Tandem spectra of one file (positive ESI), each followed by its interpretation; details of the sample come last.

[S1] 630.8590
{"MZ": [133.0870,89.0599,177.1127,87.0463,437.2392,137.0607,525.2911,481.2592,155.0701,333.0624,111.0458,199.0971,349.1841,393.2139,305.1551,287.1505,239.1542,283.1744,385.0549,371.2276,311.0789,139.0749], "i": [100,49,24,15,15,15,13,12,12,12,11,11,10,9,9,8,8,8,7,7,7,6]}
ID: Fragments with one fitting formula: 89.0599 C4H9O2+. RT = 4.4 min

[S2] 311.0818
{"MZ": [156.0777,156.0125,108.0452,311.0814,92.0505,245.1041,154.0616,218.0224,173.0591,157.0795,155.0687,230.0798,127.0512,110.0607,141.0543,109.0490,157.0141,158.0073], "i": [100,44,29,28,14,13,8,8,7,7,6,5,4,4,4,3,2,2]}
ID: Likely Sulfadimethoxine, COc1cc(NS(=O)(=O)c2ccc(N)cc2)nc(OC)n1 (C12H14N4O4S, [M+H]+). Class: Benzene and substituted derivatives. (p = 0.79). RT = 4.4 min.
Annotated peaks: 92.0505 C6H6N+; 108.0452 C6H6NO+; 154.0616 C6H8N3O2+; 156.0125 C6H6NO2S+; 156.0777 C6H10N3O2+; 245.1041 C12H13N4O2+ loss of H2O2S; 311.0814 precursor
Candidates for C12H14N4O4S [M+H]+, with the chance of each: Sulfadimethoxine, COc1cc(NS(=O)(=O)c2ccc(N)cc2)nc(OC)n1 (0.79); sulphamoprine, COc1cc(OC)nc(NS(=O)(=O)c2ccc(N)cc2)n1 (0.09); Sulfadoxine, COc1ncnc(NS(=O)(=O)c2ccc(N)cc2)c1OC (0.05); something else (0.07)

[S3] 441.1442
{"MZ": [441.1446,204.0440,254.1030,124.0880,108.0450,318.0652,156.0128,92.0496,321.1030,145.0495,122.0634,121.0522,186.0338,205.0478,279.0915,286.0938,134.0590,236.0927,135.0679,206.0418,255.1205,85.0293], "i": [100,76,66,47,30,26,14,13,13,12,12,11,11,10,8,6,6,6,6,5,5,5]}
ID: Likely Cc1cc(C)nc(NS(=O)(=O)c2ccc(NC3OC(CO)C(O)C(O)C3O)cc2)n1 (C18H24N4O7S, [M+H]+). Class: Benzene and substituted derivatives. (p = 0.75). RT = 1.1 min.
Annotated peaks: 85.0293 C4H5O2+; 92.0496 C6H6N+; 108.0450 C6H6NO+; 121.0522 C5H5N4+; 122.0634 C4H12NOS+; 124.0880 C6H10N3+; 135.0679 C6H7N4+; 145.0495 C6H9O4+; 156.0128 C6H6NO2S+; 206.0418 C5H8N3O6+; 236.0927 C12H14NO4+; 254.1030 C12H16NO5+; 286.0938 C12H16NO7+; 318.0652 C12H16NO7S+; 441.1446 precursor
Candidates for C18H24N4O7S [M+H]+, with the chance of each: Cc1cc(C)nc(NS(=O)(=O)c2ccc(NC3OC(CO)C(O)C(O)C3O)cc2)n1 (0.75); something else (0.25)

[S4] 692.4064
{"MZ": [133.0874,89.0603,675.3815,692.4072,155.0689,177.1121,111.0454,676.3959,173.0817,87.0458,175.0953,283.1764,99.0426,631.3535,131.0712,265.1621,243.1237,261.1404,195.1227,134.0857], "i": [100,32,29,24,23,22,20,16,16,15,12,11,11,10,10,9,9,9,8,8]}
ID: Ion C30H62NO16+, likely [M+NH4]+ of C30H58O16; structure open. (p = 0.90). RT = 4.0 min.
Annotated peaks: 89.0603 C4H9O2+; 111.0454 C6H7O2+; 131.0712 C6H11O3+; 173.0817 C8H13O4+; 177.1121 C8H17O4+; 195.1227 C8H19O5+; 243.1237 C12H19O5+; 283.1764 C12H27O7+; 631.3535 C28H55O15+ loss of C2H7NO; 675.3815 C30H59O16+ loss of NH3; 692.4072 precursor
Candidates for C30H58O16 [M+NH4]+, with the chance of each: OCCOCCOCCOCCOCCOCCOC1COC2C(OCCOCCOCCOCCOCCOCCO)COC12 (in silico) (0.08); O=C(O)CCCCC(=O)OCCOCCOCCOCCOCCOCCOCCOCCOCCOCCOCCOCCO (0.04); O=C(CCCCC(=O)OCCOCCOCCOCCOCCOCCO)OCCOCCOCCOCCOCCOCCO (in silico) (0.03); something else (0.85)

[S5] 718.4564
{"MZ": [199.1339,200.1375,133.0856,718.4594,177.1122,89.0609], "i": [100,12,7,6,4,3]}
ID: Ion C33H68NO15+, likely [M+NH4]+ of C33H64O15; structure open. (p = 0.73). RT = 5.3 min.
Annotated peaks: 199.1339 C11H19O3+; 718.4594 precursor

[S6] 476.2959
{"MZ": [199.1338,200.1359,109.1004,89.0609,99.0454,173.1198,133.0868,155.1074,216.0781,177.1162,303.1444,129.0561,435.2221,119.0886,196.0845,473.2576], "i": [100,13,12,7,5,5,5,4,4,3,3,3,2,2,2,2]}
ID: Fragments with one fitting formula: 99.0454 C5H7O2+, 89.0609 C4H9O2+. RT = 5.4 min

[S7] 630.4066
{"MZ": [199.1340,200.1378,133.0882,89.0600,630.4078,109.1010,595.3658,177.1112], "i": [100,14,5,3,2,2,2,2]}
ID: Best ion formula, uncertain: C29H60NO13+. (p = 0.54). RT = 5.2 min.
Annotated peaks: 199.1340 C11H19O3+; 630.4078 precursor

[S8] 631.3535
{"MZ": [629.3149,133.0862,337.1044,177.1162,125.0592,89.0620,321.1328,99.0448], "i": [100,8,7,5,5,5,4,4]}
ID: Best ion formula, uncertain: C28H55O15+. A better scan would help confirm this. Some main peaks are unassigned, so the spectrum may be mixed. RT = 3.9 min

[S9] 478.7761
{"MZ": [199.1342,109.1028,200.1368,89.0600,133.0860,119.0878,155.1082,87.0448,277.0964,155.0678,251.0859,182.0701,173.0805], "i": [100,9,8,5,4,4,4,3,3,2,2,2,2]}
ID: Fragments with one fitting formula: 109.1028 C8H13+, 89.0600 C4H9O2+. RT = 5.3 min

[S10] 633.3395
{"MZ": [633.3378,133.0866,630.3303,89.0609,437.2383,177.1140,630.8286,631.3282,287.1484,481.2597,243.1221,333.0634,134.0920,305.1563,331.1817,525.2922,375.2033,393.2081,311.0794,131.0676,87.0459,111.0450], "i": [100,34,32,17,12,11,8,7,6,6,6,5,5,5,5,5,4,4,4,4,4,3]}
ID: Fragments with one fitting formula: 111.0450 C6H7O2+, 89.0609 C4H9O2+. RT = 4.4 min

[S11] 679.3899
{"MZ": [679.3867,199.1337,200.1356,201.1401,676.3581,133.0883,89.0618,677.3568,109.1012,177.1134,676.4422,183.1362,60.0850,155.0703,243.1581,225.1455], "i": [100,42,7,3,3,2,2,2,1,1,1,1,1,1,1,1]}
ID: Ion C31H60NaO14+, likely [M+Na]+ of C31H60O14; structure open. This ion alone may not settle the call. (p = 0.71). RT = 5.2 min.
Annotated peaks: 199.1337 C11H19O3+; 679.3867 precursor

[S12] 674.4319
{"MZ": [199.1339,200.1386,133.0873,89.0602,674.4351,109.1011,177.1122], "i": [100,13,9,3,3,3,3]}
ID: Ion C31H64NO14+, likely [M+NH4]+ of C31H60O14; structure open. (p = 0.75). RT = 5.2 min.
Annotated peaks: 199.1339 C11H19O3+; 674.4351 precursor

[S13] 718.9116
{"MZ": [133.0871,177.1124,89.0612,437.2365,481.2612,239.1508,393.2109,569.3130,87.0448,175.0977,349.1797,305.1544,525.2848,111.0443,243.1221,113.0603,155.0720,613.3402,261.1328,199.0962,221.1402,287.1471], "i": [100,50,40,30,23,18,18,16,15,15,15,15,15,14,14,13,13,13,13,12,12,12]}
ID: Fragments with one fitting formula: 155.0720 C8H11O3+, 89.0612 C4H9O2+, 87.0448 C4H7O2+. RT = 4.5 min

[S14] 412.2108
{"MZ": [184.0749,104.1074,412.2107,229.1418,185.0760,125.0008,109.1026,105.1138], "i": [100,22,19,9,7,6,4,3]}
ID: Tentatively the lipid LPC 9:1;O (C17H34NO8P, [M+H]+). (p = 0.51). RT = 3.5 min.
Annotated peaks: 104.1074 C5H14NO+; 109.1026 C8H13+; 125.0008 C2H6O4P+; 184.0749 C5H15NO4P+; 412.2107 precursor

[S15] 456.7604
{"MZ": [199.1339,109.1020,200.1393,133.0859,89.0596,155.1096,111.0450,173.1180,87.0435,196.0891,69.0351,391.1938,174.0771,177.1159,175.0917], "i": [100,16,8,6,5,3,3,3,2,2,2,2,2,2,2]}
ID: Fragments with one fitting formula: 109.1020 C8H13+, 89.0596 C4H9O2+. RT = 5.4 min

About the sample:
Source given for the study: food metagenome
MS platform: maXis
Study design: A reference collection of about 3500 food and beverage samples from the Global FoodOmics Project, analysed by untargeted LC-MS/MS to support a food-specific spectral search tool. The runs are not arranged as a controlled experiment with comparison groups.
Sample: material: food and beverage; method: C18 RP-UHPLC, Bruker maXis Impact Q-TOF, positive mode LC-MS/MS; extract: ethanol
Project: Global Foodomics dataset 3500
Tags: food
